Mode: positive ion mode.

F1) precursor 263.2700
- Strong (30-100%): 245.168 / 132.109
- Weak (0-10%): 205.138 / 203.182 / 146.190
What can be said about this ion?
Tentative composition C14H35N2O2+. This scan alone may not settle the call. Some main peaks are unassigned, so the spectrum may be mixed. RT = 8.2 min

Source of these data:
MS platform: LTQ Velos ETD
Study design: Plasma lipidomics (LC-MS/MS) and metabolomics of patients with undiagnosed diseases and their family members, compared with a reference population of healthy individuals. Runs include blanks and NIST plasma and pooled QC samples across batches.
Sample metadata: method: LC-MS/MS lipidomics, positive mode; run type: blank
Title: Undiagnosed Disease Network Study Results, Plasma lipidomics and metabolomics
